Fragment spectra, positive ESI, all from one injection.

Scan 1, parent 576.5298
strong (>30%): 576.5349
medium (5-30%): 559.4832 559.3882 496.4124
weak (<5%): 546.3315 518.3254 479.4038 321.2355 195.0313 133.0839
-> Not annotated. RT = 8.3 min

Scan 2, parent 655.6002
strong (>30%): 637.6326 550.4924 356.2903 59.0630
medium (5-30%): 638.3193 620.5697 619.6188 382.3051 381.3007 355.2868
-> Tentative composition C39H79N2O5+. This ion alone may not settle the call. RT = 8.5 min

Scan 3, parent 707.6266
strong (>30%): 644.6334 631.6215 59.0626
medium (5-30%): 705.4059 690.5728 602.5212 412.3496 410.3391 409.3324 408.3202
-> Ion formula C43H83N2O5+; adduct and structure open. This ion alone may not settle the call. RT = 8.6 min

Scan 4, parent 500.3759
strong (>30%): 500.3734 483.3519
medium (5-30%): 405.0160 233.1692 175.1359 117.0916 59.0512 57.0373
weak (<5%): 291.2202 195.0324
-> Mass differences fit NH3 to 483.3519. Fragments with one fitting formula: 117.0916 C6H13O2+. RT = 8.8 min

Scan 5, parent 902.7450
strong (>30%): 902.7330
medium (5-30%): 885.7144 [C55H97O8+ loss of NH3] 629.4747 [C39H65O6+] 605.4749 [C37H65O6+] 575.5033 [C37H67O4+]
weak (<5%): 867.7099 [C55H95O7+ loss of H2O + NH3] 631.4943 [C39H67O6+] 603.4572 577.5156 293.2103 [C18H29O3+]
-> Tentative composition C55H100NO8+. RT = 8.8 min

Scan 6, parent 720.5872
strong (>30%): 720.5975 [C47H78NO4+ precursor] 369.3512 [C27H45+]
medium (5-30%): 703.5634 [C47H75O4+ loss of NH3] 579.5351 [C37H71O4+ loss of C10H7N] 335.2215 [C20H31O4+] 317.2090
weak (<5%): 59.0627
-> [M+NH4]+ of C47H74O4; best candidate, uncertain: CCCCCC(O)C=CC1C(=O)C=CC1CC=CCCCC(=O)OC1CCC2(C)C(=CCC3C2CCC2(C)C(C(C)CCCC(C)C)CCC32)C1. Confidence 0.60. RT = 8.8 min.
Structure candidates for C47H74O4 [M+NH4]+, most likely first: 0.60 CCCCCC(O)C=CC1C(=O)C=CC1CC=CCCCC(=O)OC1CCC2(C)C(=CCC3C2CCC2(C)C(C(C)CCCC(C)C)CCC32)C1; 0.40 not listed

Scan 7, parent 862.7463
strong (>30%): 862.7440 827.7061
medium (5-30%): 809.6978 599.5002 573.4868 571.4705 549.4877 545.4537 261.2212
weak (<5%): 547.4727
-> Likely formula C53H96O7 ([M+NH4]+, ion C53H100NO7+). RT = 9.0 min

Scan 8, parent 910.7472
strong (>30%): 893.7155 875.7103 [C57H95O6+ loss of H2O + NH3] 613.4812 [C39H65O5+] 599.4988 575.5009 [C37H67O4+]
medium (5-30%): 615.4959 [C39H67O5+] 597.4875 [C39H65O4+] 573.4838 549.4850 [C35H65O4+] 277.2156 [C18H29O2+]
-> Ion formula C57H100NO7+; adduct and structure open. Likely class: Glycerolipids. Confidence 0.95. RT = 9.0 min

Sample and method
Run type: pooled QC
Method: positive mode
Data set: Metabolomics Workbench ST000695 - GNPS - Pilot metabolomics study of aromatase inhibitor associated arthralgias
